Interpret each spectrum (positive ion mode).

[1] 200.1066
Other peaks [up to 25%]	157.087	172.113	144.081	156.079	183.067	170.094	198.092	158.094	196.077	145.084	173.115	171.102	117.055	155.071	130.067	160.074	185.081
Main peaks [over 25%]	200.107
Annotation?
Likely formula C13H13NO ([M+H]+, ion C13H14NO+). Estimated probability 0.84. tR 206 s.
Peak assignments: 144.081 C10H10N+; 156.079 C11H10N+; 160.074 C10H10NO+; 172.113 C12H14N+; 200.107 C13H14NO+ (precursor)

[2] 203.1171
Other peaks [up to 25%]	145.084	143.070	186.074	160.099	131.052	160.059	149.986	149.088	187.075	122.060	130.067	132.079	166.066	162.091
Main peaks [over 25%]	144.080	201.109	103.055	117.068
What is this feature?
Likely formula C12H14N2O ([M+H]+, ion C12H15N2O+). Much of the strong signal is not assigned to this ion. tR 204 s.

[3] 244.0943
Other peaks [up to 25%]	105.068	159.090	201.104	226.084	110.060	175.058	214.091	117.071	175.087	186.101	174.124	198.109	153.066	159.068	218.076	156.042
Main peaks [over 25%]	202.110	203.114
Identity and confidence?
Tentative composition C12H15NNaO3+. This ion alone may not settle the call. Much of the strong signal is not assigned to this ion. tR 210 s.

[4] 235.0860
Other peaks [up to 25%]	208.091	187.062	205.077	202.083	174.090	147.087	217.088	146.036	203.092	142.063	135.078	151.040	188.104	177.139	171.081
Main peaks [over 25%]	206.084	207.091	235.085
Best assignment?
Tentative composition C15H11N2O+. The call may need more than this one scan. Estimated probability 0.62. tR 208 s.
Peak assignments: 205.077 C14H9N2+; 207.091 C14H11N2+; 235.085 C15H11N2O+ (precursor)

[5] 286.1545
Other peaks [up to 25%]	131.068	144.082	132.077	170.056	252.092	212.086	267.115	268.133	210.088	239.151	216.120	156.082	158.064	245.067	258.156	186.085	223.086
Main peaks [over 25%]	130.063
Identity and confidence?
Likely formula C16H19N3O2 ([M+H]+, ion C16H20N3O2+). Much of the strong signal is not assigned to this ion. tR 201 s.

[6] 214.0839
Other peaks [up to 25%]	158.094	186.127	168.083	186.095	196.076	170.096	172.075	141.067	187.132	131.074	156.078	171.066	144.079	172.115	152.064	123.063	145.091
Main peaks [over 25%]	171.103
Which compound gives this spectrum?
No formula scored well. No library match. tR 212 s.

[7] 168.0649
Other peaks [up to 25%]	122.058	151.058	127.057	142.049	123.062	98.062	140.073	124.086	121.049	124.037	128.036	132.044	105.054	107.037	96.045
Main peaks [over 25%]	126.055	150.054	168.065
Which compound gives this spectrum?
Neutral losses: H2O to 150.054, C2H2O to 126.055, CH2O2 to 122.058. Tentative formulas, best first: C8H10NO3+ 0.92. The first would be C8H9NO3 as [M+H]+. If C8H10NO3+: fragments: 150.054 C8H8NO2+, 142.049 C6H8NO3+, 126.055 C6H8NO2+. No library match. tR 211 s.

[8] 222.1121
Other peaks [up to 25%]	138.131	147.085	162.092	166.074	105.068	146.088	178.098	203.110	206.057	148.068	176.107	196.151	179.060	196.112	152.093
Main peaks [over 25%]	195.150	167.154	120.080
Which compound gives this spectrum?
Likely formula C12H15NO3 ([M+H]+, ion C12H16NO3+). Much of the strong signal is not assigned to this ion. tR 211 s.

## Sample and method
Source: Actinomycetes
Preparation in this study: Actinomycete culture extracts (ethyl acetate, DCM/MeOH and other fractions); UltiMate 3000 UPLC with Bruker Maxis Q-TOF, ESI.
Title: T ISH SEVEN STRAIN MODELLING
Repository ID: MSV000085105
